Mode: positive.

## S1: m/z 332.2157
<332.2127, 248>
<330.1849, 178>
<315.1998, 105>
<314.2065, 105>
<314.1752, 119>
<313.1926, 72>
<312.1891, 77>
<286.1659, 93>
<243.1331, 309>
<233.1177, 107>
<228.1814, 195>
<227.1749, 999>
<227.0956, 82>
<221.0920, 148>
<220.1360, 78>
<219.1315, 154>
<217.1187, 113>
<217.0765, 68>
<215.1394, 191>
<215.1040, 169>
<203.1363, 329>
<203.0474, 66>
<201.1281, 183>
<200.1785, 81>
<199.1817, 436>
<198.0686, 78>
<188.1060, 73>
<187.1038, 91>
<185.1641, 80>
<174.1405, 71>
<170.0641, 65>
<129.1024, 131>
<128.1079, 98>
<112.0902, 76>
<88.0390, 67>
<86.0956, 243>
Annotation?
Losses from the precursor: H2O to 314.2065. By mass alone: 88.0390 C3H6NO2+, 86.0956 C5H12N+. Possible markers: 86.0956 (leucine or isoleucine immonium). No confident formula. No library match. RT 89 s.

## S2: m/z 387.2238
<387.2195, 268> precursor
<385.2135, 75>
<385.1807, 44>
<274.1314, 55>
<270.1378, 45>
<243.1326, 60> C11H19N2O4+
<229.1498, 44>
<215.1404, 41>
<204.1029, 140>
<203.1017, 999> C8H15N2O4+
<187.1095, 93>
<175.1181, 44> C6H15N4O2+
<175.0875, 70> C10H11N2O+
<173.0910, 53> C7H13N2O3+
Which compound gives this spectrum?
Likely formula C17H30N4O6 ([M+H]+, ion C17H31N4O6+). Likely class: Polypeptides. This scan alone may not settle the call. Estimated probability 0.89. RT 81 s.

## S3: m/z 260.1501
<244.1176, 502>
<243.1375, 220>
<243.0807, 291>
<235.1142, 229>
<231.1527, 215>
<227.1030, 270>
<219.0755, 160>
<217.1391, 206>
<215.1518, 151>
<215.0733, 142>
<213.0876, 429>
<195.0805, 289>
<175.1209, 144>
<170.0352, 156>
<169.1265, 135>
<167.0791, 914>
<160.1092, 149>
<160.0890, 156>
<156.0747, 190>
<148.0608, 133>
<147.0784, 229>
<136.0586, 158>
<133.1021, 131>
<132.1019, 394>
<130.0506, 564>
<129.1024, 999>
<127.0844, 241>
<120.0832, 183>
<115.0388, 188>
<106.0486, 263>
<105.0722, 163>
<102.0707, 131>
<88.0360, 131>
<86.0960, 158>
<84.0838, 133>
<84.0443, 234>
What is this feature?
Best ion formula, uncertain: C12H22NO5+. This scan alone may not settle the call. RT 81 s.

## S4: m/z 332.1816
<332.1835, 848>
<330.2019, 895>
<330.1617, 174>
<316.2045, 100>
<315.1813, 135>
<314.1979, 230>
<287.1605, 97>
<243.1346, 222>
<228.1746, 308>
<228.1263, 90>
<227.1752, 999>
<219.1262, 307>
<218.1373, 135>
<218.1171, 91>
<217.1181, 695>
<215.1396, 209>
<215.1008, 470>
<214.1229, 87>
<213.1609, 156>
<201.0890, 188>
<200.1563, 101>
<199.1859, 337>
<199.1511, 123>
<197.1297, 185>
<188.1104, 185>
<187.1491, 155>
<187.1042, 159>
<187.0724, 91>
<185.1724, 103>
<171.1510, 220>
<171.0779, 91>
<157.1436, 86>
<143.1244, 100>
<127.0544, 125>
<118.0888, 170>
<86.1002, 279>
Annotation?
By mass alone: 171.1510 C9H19N2O+. No confident formula. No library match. RT 82 s.

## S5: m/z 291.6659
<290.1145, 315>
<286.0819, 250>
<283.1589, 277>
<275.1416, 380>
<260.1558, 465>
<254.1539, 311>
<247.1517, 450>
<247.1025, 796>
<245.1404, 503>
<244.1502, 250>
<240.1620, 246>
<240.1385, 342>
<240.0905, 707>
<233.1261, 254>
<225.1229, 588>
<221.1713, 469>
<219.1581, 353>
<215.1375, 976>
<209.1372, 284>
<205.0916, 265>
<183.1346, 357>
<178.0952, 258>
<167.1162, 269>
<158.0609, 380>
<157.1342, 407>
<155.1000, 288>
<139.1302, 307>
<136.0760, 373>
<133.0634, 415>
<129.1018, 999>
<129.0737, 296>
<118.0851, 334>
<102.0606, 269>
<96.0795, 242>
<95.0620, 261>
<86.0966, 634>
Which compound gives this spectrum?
By mass alone: 86.0966 C5H12N+. Possible markers: 86.0966 (leucine or isoleucine immonium). No confident formula. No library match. RT 85 s.

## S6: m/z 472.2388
<472.2395, 999> precursor
<470.2502, 78>
<455.2118, 237> C20H31N4O8+ (NH3 lost)
<454.2238, 324> C20H32N5O7+ (H2O lost)
<436.2207, 86> C20H30N5O6+ (2 H2O lost)
<355.1591, 71> C15H23N4O6+
<344.1803, 136>
<338.1281, 183> C10H20N5O8+
<316.1850, 153>
<290.1352, 71>
<262.1172, 80>
<261.0884, 146>
<256.1154, 81>
<247.1281, 127> C10H19N2O5+
<245.1114, 163>
<244.1279, 337> C10H18N3O4+
<243.0773, 75>
<231.1090, 74> C8H15N4O4+
<229.1510, 87>
<229.1142, 157> C5H17N4O6+
<227.1053, 195> C15H15O2+
<226.1178, 87> C10H16N3O3+
<226.1030, 74> C6H16N3O6+
<215.1329, 74>
<211.1069, 198> C10H15N2O3+
<209.0959, 134> C15H13O+
<208.1070, 140> C10H14N3O2+
<199.1084, 109> C9H15N2O3+
<187.1031, 70>
<183.1144, 101> C9H15N2O2+
<181.0960, 232> C9H13N2O2+
<180.1162, 90>
<173.1262, 74>
<167.0834, 88> C13H11+
<133.0580, 124>
<102.0538, 108> C4H8NO2+
What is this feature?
Likely formula C20H33N5O8 ([M+H]+, ion C20H34N5O8+). Estimated probability 0.72. RT 88 s.

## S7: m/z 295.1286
<295.1268, 865> precursor
<293.1595, 100>
<293.1397, 54>
<293.1023, 85>
<287.1788, 46>
<280.0901, 45>
<278.1014, 112> C14H16NO5+ (NH3 lost)
<277.1241, 69>
<255.1418, 52>
<255.0909, 45>
<254.1268, 60>
<251.1475, 47>
<248.1171, 103>
<244.1438, 55>
<244.1215, 44>
<242.0830, 45> C14H12NO3+ (2 H2O + NH3 lost)
<239.1431, 49>
<238.1254, 49>
<233.1057, 54>
<232.0963, 65> C13H14NO3+ (CH5NO2 lost)
<219.1583, 62>
<205.0611, 45> C10H9N2O3+ (C4H10O2 lost)
<203.0128, 45>
<201.1263, 95>
<187.1027, 62>
<186.0911, 127> C12H12NO+
<167.0895, 120>
<166.0854, 999> C9H12NO2+
<166.0549, 55>
<165.0439, 44>
<144.0643, 45> C6H10NO3+
<140.0618, 55>
<120.0796, 261> C8H10N+
<102.0583, 43>
<87.1032, 47>
<86.1000, 66>
Identity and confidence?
[M+H]+ of C14H18N2O5; best candidate, uncertain: Glutamylphenylalanine, NC(CCC(=O)NC(Cc1ccccc1)C(=O)O)C(=O)O. Likely class: Carboxylic acids and derivatives. Estimated probability 0.58. RT 89 s.
Structure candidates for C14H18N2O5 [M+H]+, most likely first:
- Glutamylphenylalanine, NC(CCC(=O)NC(Cc1ccccc1)C(=O)O)C(=O)O: 58%
- 4-amino-4-[(1-carboxy-2-phenylethyl)carbamoyl]butanoic acid, NC(CCC(=O)O)C(=O)NC(Cc1ccccc1)C(=O)O: 4%
- none of these: 38%

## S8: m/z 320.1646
<320.1645, 530> precursor
<318.1404, 211>
<304.0786, 103>
<302.1284, 148>
<302.1008, 91>
<301.0880, 95>
<275.1487, 114>
<258.1526, 130>
<247.1483, 269> C11H23N2O2S+ (C2H3NO2 lost)
<246.1391, 111>
<245.1286, 986> C11H21N2O2S+ (C2H5NO2 lost)
<244.1603, 202>
<240.1001, 106> C7H18N3O4S+ (C6H8 lost)
<229.0681, 106>
<226.1649, 91>
<226.1251, 114> C12H20NOS+ (CH6N2O3 lost)
<226.0325, 95>
<221.0926, 102> C8H17N2O3S+ (C5H9NO lost)
<219.1453, 197>
<218.1333, 118>
<217.1353, 999>
<201.1283, 95>
<194.1177, 86> C11H16NO2+
<194.0446, 94>
<190.1162, 95> C7H16N3O3+
<189.1215, 330> C8H17N2O3+
<187.0742, 418>
<175.1057, 95> C7H15N2O3+
<172.1139, 499> C9H18NS+
<169.0637, 122>
<159.0811, 276> C11H11O+
<120.0824, 246>
<116.0698, 108> C5H10NO2+
<116.0385, 92>
<110.0685, 170>
<104.0548, 181>
What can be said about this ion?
Likely formula C13H25N3O4S ([M+H]+, ion C13H26N3O4S+). Likely class: Carboxylic acids and derivatives. This scan alone may not settle the call. Estimated probability 0.87. RT 84 s.
Structure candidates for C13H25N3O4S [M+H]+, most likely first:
- Met-Leu-Gly, CSCCC(N)C(=O)NC(CC(C)C)C(=O)NCC(=O)O: 9%
- Met-Ile-Gly, CCC(C)C(NC(=O)C(N)CCSC)C(=O)NCC(=O)O: 9%
- none of these: 82%

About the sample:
Sample origin: Staphylococcus caprae
Mass spectrometer: maXis
Study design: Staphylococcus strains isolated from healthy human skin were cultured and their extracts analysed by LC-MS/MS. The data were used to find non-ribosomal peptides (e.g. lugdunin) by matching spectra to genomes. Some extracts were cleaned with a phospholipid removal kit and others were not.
Run details: setting: healthy human skin isolate; extract: methanol; medium: Tryptic Soy Broth; material: bacterial culture supernatant extract
Title: Staphylococcus healthy skin isolates
